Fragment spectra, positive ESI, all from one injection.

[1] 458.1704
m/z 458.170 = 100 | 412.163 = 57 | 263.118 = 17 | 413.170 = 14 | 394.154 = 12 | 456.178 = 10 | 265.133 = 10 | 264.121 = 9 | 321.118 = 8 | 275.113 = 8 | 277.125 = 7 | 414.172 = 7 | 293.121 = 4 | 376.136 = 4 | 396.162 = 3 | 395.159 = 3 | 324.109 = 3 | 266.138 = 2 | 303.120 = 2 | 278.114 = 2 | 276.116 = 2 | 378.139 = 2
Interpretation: Ion formula probably C26H24N3O5+. Eluted at 9.6 min.
Annotated peaks: 263.118 C17H15N2O+; 264.121 C14H18NO4+; 265.133 C17H17N2O+; 275.113 C15H17NO4+•; 394.154 C25H20N3O2+ (CH2O2 + H2O lost); 412.163 C25H22N3O3+ (CH2O2 lost); 413.170 C25H23N3O3+•; 458.170 C26H24N3O5+ precursor

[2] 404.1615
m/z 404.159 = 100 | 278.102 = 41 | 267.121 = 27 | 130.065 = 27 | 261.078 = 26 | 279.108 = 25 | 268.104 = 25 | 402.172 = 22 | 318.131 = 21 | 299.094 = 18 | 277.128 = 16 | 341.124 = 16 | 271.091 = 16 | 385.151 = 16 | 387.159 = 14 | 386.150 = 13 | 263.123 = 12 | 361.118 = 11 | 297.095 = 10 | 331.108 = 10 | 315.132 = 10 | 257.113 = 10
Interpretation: Mass differences fit H2O to 386.150. Fragments with one fitting formula: 130.065 C9H8N+. Eluted at 9.7 min.

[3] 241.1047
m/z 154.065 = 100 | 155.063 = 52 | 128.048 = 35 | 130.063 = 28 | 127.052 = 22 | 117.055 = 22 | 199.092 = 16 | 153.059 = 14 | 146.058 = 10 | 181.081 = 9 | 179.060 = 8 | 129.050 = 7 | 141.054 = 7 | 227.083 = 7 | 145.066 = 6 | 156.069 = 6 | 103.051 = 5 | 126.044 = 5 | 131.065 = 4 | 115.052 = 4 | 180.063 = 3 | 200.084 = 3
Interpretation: Fragments with one fitting formula: 128.048 C9H6N+, 117.055 C5H9O3+. Eluted at 9.7 min.

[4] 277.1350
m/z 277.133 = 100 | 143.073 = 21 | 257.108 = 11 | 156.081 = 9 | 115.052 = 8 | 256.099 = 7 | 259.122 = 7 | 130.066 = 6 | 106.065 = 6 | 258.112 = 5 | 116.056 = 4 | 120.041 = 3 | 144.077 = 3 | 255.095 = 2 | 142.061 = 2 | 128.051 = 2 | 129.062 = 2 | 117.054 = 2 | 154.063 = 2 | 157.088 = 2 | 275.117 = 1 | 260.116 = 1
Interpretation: Mass differences fit H2O to 259.122. Fragments with one fitting formula: 130.066 C9H8N+, 106.065 C7H8N+. Eluted at 10.0 min.

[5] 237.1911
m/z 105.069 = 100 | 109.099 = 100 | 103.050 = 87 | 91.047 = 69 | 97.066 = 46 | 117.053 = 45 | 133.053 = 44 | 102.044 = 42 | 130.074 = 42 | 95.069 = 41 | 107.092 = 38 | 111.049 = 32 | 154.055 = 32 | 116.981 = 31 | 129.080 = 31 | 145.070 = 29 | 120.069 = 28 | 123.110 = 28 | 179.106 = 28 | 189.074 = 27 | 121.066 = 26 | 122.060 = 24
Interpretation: No annotation. Eluted at 10.0 min.

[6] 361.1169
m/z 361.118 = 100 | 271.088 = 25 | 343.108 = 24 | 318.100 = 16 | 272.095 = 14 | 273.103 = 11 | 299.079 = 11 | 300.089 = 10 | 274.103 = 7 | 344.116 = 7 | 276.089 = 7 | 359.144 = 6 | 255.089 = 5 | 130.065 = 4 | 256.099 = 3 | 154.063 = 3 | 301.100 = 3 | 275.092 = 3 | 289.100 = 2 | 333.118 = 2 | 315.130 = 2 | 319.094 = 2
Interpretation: Ion C21H17N2O4+, likely [M+H]+ of C21H16N2O4; structure open. Eluted at 9.8 min.
Annotated peaks: 130.065 C9H8N+; 255.089 C18H11N2+; 256.099 C18H12N2+•; 272.095 C18H12N2O+•; 275.092 C18H13NO2+•; 276.089 C17H12N2O2+•; 299.079 C19H11N2O2+ (C2H6O2 lost); 300.089 C19H12N2O2+•; 318.100 C19H14N2O3+•; 319.094 C20H15O4+ (CH2N2 lost); 343.108 C21H15N2O3+ (H2O lost); 344.116 C21H16N2O3+•; 361.118 C21H17N2O4+ precursor
Ranked candidates for C21H16N2O4 [M+H]+: 38% COc1cc(-c2ccc3c(c2)Nc2ccccc2NC3=O)ccc1C(=O)O; 6% COc1ccc(C=Cc2cn(-c3ccc(C(=O)O)c(O)c3)cc2C#N)cc1; 56% not listed

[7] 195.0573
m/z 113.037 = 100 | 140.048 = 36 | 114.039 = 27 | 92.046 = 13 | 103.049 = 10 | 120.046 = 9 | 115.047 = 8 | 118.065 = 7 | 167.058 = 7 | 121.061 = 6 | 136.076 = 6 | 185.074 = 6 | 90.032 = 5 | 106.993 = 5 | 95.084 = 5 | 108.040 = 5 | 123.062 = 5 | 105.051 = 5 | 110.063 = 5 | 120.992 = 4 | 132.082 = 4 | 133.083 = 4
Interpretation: Fragments with one fitting formula: 118.065 C8H8N+. Eluted at 10.4 min.

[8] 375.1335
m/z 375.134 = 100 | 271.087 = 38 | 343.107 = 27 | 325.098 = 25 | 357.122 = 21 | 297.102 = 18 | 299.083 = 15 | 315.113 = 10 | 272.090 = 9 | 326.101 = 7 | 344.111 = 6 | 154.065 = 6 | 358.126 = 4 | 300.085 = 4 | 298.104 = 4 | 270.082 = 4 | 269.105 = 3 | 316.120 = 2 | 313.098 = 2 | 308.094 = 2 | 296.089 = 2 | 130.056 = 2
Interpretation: Ion C22H19N2O4+, likely [M+H]+ of C22H18N2O4; structure open. Eluted at 10.1 min.
Annotated peaks: 154.065 C11H8N+; 269.105 C19H13N2+; 271.087 C18H11N2O+; 296.089 C17H14NO4+ (C5H5N lost); 297.102 C20H13N2O+ (C2H6O3 lost); 313.098 C20H13N2O2+ (C2H6O2 lost); 315.113 C20H15N2O2+ (C2H4O2 lost); 325.098 C21H13N2O2+ (CH6O2 lost); 343.107 C21H15N2O3+ (CH4O lost); 357.122 C22H17N2O3+ (H2O lost); 375.134 C22H19N2O4+ precursor

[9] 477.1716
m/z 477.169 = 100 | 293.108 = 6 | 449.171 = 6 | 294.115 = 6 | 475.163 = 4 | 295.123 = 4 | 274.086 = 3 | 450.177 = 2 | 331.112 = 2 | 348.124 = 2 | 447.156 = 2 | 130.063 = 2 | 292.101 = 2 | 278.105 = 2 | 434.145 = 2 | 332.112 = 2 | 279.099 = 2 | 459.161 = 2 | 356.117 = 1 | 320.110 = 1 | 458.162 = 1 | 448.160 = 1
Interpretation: Mass differences fit H2O to 459.161, C6H10O4 to 331.112. Eluted at 9.7 min.

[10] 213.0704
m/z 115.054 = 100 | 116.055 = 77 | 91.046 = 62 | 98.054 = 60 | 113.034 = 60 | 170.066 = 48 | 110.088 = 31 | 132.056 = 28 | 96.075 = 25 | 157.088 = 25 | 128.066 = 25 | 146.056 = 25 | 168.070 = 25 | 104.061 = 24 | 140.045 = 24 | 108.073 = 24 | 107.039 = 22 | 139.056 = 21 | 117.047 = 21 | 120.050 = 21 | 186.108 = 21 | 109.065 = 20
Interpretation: Fragments with one fitting formula: 109.065 C7H9O+. Eluted at 10.4 min.

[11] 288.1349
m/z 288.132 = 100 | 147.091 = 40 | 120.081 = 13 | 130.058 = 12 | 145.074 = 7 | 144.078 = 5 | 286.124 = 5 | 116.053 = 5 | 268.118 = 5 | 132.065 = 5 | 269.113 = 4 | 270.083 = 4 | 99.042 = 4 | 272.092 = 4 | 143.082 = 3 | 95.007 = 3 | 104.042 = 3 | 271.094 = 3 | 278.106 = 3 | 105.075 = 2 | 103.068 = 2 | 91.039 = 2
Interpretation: Fragments with one fitting formula: 147.091 C9H11N2+, 132.065 C5H10NO3+, 120.081 C8H10N+, 91.039 C3H7O3+. Eluted at 9.6 min.

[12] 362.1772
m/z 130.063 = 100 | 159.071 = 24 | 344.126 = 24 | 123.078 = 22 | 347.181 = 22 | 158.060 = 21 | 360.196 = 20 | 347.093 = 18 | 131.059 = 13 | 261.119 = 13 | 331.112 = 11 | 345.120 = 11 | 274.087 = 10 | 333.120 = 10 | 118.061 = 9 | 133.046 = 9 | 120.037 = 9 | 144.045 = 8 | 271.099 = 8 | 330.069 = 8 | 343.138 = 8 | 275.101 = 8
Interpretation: Fragments with one fitting formula: 131.059 C8H7N2+. Eluted at 9.6 min.

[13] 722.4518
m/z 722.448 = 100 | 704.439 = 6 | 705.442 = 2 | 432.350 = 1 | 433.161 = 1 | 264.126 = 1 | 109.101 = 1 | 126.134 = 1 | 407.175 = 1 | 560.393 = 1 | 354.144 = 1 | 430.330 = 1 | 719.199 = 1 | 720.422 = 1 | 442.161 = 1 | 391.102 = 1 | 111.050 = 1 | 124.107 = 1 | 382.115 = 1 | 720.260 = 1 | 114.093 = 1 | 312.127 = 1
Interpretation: Mass differences fit H2O to 704.439. Fragments with one fitting formula: 109.101 C8H13+. Formula candidates: C45H60N3O5+ (score 0.48, explains 71%); C36H68NO11S+ (score 0.12, explains 71%). Eluted at 10.3 min.

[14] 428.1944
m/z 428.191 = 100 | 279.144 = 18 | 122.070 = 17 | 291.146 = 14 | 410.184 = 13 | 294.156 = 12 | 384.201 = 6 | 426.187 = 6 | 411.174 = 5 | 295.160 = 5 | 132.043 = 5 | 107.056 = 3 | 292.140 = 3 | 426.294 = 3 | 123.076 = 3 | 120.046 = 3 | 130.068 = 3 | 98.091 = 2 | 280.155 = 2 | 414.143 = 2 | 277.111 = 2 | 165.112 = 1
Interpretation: Mass differences fit H2O to 410.184, CO2 to 384.201. Eluted at 10.0 min.

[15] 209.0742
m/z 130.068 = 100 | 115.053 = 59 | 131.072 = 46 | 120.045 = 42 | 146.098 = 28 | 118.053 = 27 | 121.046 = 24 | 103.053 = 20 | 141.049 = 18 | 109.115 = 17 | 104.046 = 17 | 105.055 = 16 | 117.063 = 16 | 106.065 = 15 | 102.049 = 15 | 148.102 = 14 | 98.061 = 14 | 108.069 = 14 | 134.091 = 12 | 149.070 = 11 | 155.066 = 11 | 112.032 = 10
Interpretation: Formula candidates: C10H13N2OS+ (score 0.54, explains 50%). Top candidate: [M+H]+ of C10H12N2OS. If C10H13N2OS+: fragments: 149.070 C8H9N2O+, 120.045 C7H6NO+, 115.053 C9H7+, 106.065 C7H8N+, 103.053 C8H7+. Eluted at 9.7 min.

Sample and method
Sample origin: Streptomyces
Acquired on: micrOTOF-Q II
Sample metadata: extract: ethyl acetate; insecticidal activity class: C; material: bacterial culture extract; method: C18 reverse phase, ESI positive, micrOTOF-Q II; setting: deep sea; medium: A1 liquid medium
Study: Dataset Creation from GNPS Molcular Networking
